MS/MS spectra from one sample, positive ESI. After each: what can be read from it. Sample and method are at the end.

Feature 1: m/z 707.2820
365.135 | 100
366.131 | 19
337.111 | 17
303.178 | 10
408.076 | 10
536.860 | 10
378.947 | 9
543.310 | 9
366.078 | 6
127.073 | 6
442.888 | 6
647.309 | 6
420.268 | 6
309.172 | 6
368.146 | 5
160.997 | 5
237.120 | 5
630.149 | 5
[2M+Na]+ of C20H22O5; best candidate, uncertain: Di(propylene glycol) dibenzoate, CC(COCC(C)OC(=O)c1ccccc1)OC(=O)c1ccccc1. This ion alone may not settle the call. Retention 219 s.
Peak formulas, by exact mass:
127.073 = C5H12NaO2+
309.172 = C17H25O5+

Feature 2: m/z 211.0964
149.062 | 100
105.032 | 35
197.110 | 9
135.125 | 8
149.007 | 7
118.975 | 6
Best ion formula, uncertain: C11H15O4+. Some main peaks are unassigned, so the spectrum may be mixed. Retention 220 s.

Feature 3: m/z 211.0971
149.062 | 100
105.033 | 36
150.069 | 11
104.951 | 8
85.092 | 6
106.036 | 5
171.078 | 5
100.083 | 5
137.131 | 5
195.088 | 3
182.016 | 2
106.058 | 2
Ion formula C11H15O4+; adduct and structure open. This scan alone may not settle the call. Some main peaks are unassigned, so the spectrum may be mixed. Retention 221 s.

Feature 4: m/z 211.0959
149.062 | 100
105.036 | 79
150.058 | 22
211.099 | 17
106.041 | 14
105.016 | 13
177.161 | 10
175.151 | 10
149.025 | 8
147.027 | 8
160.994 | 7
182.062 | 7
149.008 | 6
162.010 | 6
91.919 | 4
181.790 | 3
Ion formula C11H15O4+; adduct and structure open. This scan alone may not settle the call. Some main peaks are unassigned, so the spectrum may be mixed. Retention 223 s.

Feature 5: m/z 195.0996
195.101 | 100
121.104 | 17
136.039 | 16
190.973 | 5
Best ion formula, uncertain: C11H15O3+. This scan alone may not settle the call. Retention 224 s.

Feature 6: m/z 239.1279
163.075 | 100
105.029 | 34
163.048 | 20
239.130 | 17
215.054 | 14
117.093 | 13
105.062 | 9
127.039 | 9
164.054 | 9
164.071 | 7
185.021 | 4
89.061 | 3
Likely formula C13H18O4 ([M+H]+, ion C13H19O4+). This scan alone may not settle the call. Retention 224 s.
Peak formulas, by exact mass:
127.039 = C6H7O3+
163.075 = C10H11O2+ (loss of C3H8O2)
239.130 = precursor

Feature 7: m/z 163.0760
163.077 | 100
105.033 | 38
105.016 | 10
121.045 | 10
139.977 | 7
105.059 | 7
Best ion formula, uncertain: C10H11O2+. Retention 226 s.
Chance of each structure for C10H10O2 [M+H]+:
Benzoylacetone, CC(=O)CC(=O)c1ccccc1: 0.30
Allyl benzoate, C=CCOC(=O)c1ccccc1: 0.05
something else: 0.65
Peak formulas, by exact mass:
105.033 = C7H5O+ (loss of C3H6O)
163.077 = precursor

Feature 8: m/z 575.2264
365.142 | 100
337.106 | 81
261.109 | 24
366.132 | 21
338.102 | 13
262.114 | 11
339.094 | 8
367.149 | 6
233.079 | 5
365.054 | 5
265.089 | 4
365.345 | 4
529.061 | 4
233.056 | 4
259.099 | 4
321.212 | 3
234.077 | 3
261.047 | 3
Likely formula C31H36O9 ([M+Na]+, ion C31H36NaO9+). Retention 227 s.
Peak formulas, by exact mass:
261.109 = C13H18NaO4+
365.142 = C22H21O5+
367.149 = C20H24NaO5+

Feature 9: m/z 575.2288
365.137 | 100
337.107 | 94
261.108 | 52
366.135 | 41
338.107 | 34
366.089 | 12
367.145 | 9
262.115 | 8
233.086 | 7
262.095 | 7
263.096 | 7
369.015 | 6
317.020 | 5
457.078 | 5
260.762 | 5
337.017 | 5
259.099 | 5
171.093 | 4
Likely formula C31H36O9 ([M+Na]+, ion C31H36NaO9+). This scan alone may not settle the call. Retention 228 s.
Peak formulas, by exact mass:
259.099 = C15H15O4+
261.108 = C13H18NaO4+

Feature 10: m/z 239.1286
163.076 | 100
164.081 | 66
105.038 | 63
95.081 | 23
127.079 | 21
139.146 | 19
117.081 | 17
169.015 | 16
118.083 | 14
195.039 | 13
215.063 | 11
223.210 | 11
Ion formula C13H19O4+; adduct and structure open. This scan alone may not settle the call. Some main peaks are unassigned, so the spectrum may be mixed. Retention 228 s.

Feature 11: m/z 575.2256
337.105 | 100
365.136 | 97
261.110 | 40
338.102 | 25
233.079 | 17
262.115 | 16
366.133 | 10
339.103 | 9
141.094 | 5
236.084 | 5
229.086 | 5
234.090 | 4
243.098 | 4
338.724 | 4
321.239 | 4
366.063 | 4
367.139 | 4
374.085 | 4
Likely formula C31H36O9 ([M+Na]+, ion C31H36NaO9+). Retention 231 s.
Peak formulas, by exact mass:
243.098 = C13H16NaO3+

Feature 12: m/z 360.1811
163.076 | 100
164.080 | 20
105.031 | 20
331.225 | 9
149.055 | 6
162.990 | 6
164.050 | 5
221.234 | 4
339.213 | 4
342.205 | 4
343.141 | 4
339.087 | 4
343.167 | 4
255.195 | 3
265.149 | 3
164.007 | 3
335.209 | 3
[M+NH4]+ of C20H22O5; a weak lead is Di(propylene glycol) dibenzoate, CC(COCC(C)OC(=O)c1ccccc1)OC(=O)c1ccccc1 or something close to it. This scan alone may not settle the call. Retention 231 s.
Chance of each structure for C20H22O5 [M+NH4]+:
Di(propylene glycol) dibenzoate, CC(COCC(C)OC(=O)c1ccccc1)OC(=O)c1ccccc1: 0.26
2-(2-benzoyloxypropoxy)propyl benzoate, CC(COC(=O)c1ccccc1)OCC(C)OC(=O)c1ccccc1: 0.09
2-(1-benzoyloxypropan-2-yloxy)propyl benzoate, CC(COC(=O)c1ccccc1)OC(C)COC(=O)c1ccccc1: 0.08
3-(3-benzoyloxypropoxy)propyl benzoate, O=C(OCCCOCCCOC(=O)c1ccccc1)c1ccccc1: 0.06
something else: 0.51
Peak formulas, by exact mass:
163.076 = C10H11O2+

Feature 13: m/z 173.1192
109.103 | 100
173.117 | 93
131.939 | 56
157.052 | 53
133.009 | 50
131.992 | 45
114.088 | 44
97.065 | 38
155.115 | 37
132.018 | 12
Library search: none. Formula: undetermined. Precursor loses CH2O2 + H2O to 109.103. Small ions: 109.103 C8H13+. Retention 240 s.

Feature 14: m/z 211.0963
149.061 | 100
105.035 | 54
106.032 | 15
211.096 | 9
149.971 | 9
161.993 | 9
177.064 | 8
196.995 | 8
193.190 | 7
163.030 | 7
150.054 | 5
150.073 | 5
[M+H]+ of C11H14O4, probably 2-(2-Hydroxyethoxy)ethyl benzoate, O=C(OCCOCCO)c1ccccc1. This scan alone may not settle the call. Retention 254 s.
Chance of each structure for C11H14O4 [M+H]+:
2-(2-Hydroxyethoxy)ethyl benzoate, O=C(OCCOCCO)c1ccccc1: 0.71
something else: 0.29
Peak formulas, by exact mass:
149.061 = C9H9O2+ (*CCOC(=O)c1ccccc1)
211.096 = precursor

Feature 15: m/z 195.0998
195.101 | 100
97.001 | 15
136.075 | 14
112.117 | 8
Best ion formula, uncertain: C9H16NaO3+. This ion alone may not settle the call. Retention 254 s.

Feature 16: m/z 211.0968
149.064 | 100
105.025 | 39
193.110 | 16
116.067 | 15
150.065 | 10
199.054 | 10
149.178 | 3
Ion formula C11H15O4+; adduct and structure open. This scan alone may not settle the call. Some main peaks are unassigned, so the spectrum may be mixed. Retention 255 s.

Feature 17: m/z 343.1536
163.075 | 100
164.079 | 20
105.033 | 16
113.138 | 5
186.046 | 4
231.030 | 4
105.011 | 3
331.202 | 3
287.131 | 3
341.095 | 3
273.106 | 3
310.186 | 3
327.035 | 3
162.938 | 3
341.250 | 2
[M+H]+ of C20H22O5; best candidate, uncertain: Di(propylene glycol) dibenzoate, CC(COCC(C)OC(=O)c1ccccc1)OC(=O)c1ccccc1. This scan alone may not settle the call. Retention 257 s.
Chance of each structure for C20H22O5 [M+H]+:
Di(propylene glycol) dibenzoate, CC(COCC(C)OC(=O)c1ccccc1)OC(=O)c1ccccc1: 0.56
2-(2-benzoyloxypropoxy)propyl benzoate, CC(COC(=O)c1ccccc1)OCC(C)OC(=O)c1ccccc1: 0.06
3-(3-benzoyloxypropoxy)propyl benzoate, O=C(OCCCOCCCOC(=O)c1ccccc1)c1ccccc1: 0.06
something else: 0.32
Peak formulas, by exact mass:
105.033 = C7H5O+
163.075 = C10H11O2+

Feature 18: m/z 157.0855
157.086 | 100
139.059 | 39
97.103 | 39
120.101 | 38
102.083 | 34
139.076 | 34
Best ion formula, uncertain: C8H13O3+. Retention 260 s.

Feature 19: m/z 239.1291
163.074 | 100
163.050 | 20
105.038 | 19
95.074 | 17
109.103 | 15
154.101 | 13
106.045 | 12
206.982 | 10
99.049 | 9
Likely formula C13H18O4 ([M+H]+, ion C13H19O4+). This scan alone may not settle the call. Retention 261 s.
Peak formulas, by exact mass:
109.103 = C8H13+
163.074 = C10H11O2+ (loss of C3H8O2)

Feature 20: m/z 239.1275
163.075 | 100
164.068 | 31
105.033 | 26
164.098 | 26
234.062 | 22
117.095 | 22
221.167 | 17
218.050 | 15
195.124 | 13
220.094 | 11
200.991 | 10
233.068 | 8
Ion formula C13H19O4+; adduct and structure open. This scan alone may not settle the call. Retention 263 s.

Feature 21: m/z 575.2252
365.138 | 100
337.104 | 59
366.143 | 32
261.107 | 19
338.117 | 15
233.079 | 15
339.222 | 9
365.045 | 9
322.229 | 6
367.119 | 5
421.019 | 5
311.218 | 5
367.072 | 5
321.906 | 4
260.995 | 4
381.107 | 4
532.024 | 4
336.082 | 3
Likely formula C31H36O9 ([M+Na]+, ion C31H36NaO9+). This scan alone may not settle the call. Retention 266 s.

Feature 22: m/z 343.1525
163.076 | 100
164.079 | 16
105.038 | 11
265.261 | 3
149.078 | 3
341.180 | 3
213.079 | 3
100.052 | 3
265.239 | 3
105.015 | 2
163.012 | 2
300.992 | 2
[M+H]+ of C20H22O5, probably Di(propylene glycol) dibenzoate, CC(COCC(C)OC(=O)c1ccccc1)OC(=O)c1ccccc1. This scan alone may not settle the call. Retention 288 s.
Chance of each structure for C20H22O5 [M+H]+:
Di(propylene glycol) dibenzoate, CC(COCC(C)OC(=O)c1ccccc1)OC(=O)c1ccccc1: 0.72
2-(2-benzoyloxypropoxy)propyl benzoate, CC(COC(=O)c1ccccc1)OCC(C)OC(=O)c1ccccc1: 0.06
3-(3-benzoyloxypropoxy)propyl benzoate, O=C(OCCCOCCCOC(=O)c1ccccc1)c1ccccc1: 0.06
something else: 0.16
Peak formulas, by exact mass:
163.076 = C10H11O2+ (*CC(C)OC(=O)c1ccccc1)

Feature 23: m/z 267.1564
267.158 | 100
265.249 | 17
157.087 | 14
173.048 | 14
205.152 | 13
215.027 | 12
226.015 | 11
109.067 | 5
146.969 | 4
Best ion formula, uncertain: C15H23O4+. This scan alone may not settle the call. Retention 288 s.

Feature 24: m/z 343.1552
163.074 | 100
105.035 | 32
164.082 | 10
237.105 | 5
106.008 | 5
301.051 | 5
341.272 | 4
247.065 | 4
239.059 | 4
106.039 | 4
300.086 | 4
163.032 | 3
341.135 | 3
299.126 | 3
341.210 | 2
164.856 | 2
Ion formula C20H23O5+; adduct and structure open. This scan alone may not settle the call. Some main peaks are unassigned, so the spectrum may be mixed. Retention 289 s.

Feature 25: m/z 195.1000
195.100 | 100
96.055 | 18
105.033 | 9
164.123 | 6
Ion formula C11H15O3+; adduct and structure open. This scan alone may not settle the call. Retention 291 s.

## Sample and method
MS platform: maXis
Study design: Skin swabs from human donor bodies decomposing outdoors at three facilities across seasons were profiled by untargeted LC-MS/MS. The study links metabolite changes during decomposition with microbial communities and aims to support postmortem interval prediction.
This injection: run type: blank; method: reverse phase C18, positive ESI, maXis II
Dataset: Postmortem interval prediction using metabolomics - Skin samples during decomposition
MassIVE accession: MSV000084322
